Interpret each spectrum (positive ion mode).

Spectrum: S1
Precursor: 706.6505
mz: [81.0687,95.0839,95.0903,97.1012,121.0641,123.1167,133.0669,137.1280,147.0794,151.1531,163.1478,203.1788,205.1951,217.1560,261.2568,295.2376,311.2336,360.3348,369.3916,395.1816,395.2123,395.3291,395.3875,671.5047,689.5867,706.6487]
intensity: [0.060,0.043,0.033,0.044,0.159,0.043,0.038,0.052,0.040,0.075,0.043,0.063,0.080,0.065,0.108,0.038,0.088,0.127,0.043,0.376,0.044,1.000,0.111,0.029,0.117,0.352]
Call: Best ion formula, uncertain: C48H84NO2+. Estimated probability 0.60. tR 9.8 min.
Peak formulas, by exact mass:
706.6487 = C48H84NO2+ (precursor)
395.3875 = C26H51O2+
395.3291 = C28H43O+
261.2568 = C19H33+
205.1951 = C15H25+
203.1788 = C15H23+
163.1478 = C12H19+
123.1167 = C9H15+
121.0641 = C8H9O+
97.1012 = C7H13+

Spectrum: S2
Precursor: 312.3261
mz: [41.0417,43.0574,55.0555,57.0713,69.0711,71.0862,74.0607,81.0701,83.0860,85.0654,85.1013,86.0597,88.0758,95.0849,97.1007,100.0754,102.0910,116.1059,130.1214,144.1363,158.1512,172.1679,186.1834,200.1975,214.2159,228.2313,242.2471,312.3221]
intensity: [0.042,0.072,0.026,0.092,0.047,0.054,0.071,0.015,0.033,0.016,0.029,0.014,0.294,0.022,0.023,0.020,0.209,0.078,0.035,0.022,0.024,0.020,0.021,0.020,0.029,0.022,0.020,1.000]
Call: Small ions: 97.1007 C7H13+, 95.0849 C7H11+, 88.0758 C4H10NO+, 85.1013 C6H13+, 85.0654 C5H9O+, 83.0860 C6H11+, 81.0701 C6H9+, 74.0607 C3H8NO+, 71.0862 C5H11+. No confident formula. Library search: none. tR 9.8 min.

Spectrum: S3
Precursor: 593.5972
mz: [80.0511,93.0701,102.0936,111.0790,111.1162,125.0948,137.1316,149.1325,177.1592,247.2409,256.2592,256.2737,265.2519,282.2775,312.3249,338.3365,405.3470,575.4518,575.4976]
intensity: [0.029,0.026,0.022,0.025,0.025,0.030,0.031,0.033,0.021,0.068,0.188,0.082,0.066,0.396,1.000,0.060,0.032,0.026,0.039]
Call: Formula candidates: C38H77N2O2+, score 0.68. Top candidate: [M+H]+ of C38H76N2O2. Under C38H77N2O2+: main product ions: 312.3249 C20H42NO+, 282.2775 C18H36NO+, 265.2519 C18H33O+, 247.2409 C18H31+. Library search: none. tR 9.8 min.

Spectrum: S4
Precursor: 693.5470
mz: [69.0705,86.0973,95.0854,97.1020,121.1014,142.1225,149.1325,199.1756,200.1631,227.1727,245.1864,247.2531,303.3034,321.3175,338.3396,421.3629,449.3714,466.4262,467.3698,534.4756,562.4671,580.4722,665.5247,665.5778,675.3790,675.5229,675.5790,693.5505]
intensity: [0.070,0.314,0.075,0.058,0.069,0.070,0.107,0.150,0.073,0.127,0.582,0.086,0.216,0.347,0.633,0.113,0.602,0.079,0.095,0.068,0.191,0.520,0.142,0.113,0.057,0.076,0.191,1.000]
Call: Small ions: 149.1325 C11H17+, 121.1014 C9H13+, 97.1020 C7H13+, 95.0854 C7H11+, 86.0973 C5H12N+, 69.0705 C5H9+. Commonly read as 86.0973 (leucine or isoleucine immonium), though other structures fit. No confident formula. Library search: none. tR 9.8 min.

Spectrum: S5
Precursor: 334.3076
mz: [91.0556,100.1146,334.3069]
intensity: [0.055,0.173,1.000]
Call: Ion formula C20H41NNaO+; adduct and structure open. This ion alone may not settle the call. tR 9.8 min.

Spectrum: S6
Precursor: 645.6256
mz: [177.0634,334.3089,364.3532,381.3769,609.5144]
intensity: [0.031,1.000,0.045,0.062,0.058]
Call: [2M+Na]+ of C20H41NO; a weak lead is Icosanamide, CCCCCCCCCCCCCCCCCCCC(N)=O or something close to it. Class: Fatty Acyls. This ion alone may not settle the call. Estimated probability 0.52. tR 9.8 min.
Peak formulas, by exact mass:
364.3532 = C22H47NNaO+

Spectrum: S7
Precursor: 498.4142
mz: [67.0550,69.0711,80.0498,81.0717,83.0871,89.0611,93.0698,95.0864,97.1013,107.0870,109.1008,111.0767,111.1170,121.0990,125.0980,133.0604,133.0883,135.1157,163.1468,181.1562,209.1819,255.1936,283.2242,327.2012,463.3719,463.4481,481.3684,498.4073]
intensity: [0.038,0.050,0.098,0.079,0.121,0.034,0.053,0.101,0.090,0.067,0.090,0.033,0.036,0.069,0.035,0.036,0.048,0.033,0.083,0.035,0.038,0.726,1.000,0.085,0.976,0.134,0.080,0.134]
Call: Small ions: 109.1008 C8H13+, 97.1013 C7H13+, 95.0864 C7H11+, 93.0698 C7H9+, 80.0498 C5H6N+. No confident formula. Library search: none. tR 9.8 min.

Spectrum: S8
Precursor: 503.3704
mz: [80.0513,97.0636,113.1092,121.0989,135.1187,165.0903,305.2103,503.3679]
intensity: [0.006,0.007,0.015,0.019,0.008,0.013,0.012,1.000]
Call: Best ion formula, uncertain: C29H52NaO5+. tR 9.8 min.
Peak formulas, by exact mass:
503.3679 = C29H52NaO5+ (precursor)
165.0903 = C10H13O2+

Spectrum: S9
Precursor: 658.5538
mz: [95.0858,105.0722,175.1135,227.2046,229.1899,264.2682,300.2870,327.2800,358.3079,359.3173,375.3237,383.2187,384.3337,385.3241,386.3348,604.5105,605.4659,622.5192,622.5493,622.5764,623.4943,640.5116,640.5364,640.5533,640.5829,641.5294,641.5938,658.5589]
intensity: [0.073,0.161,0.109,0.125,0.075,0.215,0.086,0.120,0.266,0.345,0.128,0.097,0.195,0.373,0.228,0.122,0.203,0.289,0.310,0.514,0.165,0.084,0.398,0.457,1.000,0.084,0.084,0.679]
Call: Neutral losses: HCl to 622.5764. Small ions: 95.0858 C7H11+. No confident formula. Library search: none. tR 9.8 min.

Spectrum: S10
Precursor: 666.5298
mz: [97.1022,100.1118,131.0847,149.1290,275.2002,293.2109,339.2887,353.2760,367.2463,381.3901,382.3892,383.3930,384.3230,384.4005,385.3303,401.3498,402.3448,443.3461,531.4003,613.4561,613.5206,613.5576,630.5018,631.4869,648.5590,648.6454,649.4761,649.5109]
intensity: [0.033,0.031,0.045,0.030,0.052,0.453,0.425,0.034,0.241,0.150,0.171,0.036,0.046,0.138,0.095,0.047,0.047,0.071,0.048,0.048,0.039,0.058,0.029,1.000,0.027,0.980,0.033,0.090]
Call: Best ion formula, uncertain: C39H72NO7+. tR 9.8 min.

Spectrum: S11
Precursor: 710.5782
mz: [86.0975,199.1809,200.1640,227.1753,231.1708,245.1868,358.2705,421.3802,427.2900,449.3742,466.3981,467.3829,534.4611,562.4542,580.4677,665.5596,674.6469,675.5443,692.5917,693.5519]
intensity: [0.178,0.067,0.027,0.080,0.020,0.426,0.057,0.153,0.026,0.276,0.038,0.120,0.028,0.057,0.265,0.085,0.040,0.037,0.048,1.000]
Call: Best ion formula, uncertain: C39H76N5O6+. Estimated probability 0.65. tR 9.9 min.
Peak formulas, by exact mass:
693.5519 = C39H73N4O6+
665.5596 = C38H73N4O5+
580.4677 = C33H62N3O5+
449.3742 = C27H49N2O3+
421.3802 = C26H49N2O2+
358.2705 = C18H36N3O4+
245.1868 = C12H25N2O3+
227.1753 = C12H23N2O2+
199.1809 = C11H23N2O+
86.0975 = C5H12N+

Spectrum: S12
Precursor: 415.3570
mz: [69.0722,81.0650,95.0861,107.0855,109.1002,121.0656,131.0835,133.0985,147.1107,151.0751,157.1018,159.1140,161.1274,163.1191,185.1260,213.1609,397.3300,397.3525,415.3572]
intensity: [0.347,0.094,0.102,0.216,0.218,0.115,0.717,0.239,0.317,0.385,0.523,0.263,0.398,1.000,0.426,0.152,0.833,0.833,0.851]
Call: Best ion formula, uncertain: C28H47O2+. tR 9.9 min.

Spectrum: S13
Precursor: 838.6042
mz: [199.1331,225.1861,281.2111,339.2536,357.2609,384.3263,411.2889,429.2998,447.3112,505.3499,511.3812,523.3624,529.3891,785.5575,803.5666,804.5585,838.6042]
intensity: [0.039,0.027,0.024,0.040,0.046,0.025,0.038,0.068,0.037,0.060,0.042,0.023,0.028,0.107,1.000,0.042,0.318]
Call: Likely formula C47H80O11 ([M+NH4]+, ion C47H84NO11+). Estimated probability 0.82. tR 9.9 min.
Peak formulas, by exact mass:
838.6042 = C47H84NO11+ (precursor)
804.5585 = C46H78NO10+
803.5666 = C47H79O10+
785.5575 = C47H77O9+
511.3812 = C26H55O9+
505.3499 = C30H49O6+
429.2998 = C27H41O4+

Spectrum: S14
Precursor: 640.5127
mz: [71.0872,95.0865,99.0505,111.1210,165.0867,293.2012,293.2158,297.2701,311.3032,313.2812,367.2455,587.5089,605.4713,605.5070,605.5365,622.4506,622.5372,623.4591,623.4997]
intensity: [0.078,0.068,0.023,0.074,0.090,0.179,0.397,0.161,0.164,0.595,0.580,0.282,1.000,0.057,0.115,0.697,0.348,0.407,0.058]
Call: Best ion formula, uncertain: C37H70NO7+. This scan alone may not settle the call. tR 9.9 min.

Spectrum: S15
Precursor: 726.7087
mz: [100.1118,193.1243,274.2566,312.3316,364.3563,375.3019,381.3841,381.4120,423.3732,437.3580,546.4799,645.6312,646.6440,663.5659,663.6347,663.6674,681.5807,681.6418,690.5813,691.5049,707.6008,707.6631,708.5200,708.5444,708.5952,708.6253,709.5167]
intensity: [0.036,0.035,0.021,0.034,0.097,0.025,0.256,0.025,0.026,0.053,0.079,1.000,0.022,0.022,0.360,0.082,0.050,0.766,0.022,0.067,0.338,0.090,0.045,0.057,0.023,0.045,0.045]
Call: Formula candidates: C49H92NO2+, score 0.49. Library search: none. tR 9.9 min.

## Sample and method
Source given for the study: unidentified soil organisms
Mass spectrometer: TripleTOF 5600
Study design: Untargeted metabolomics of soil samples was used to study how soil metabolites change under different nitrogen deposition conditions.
Material: soil
Method: positive mode, TripleTOF 5600
Project: Nitrogen deposition soil samples
MassIVE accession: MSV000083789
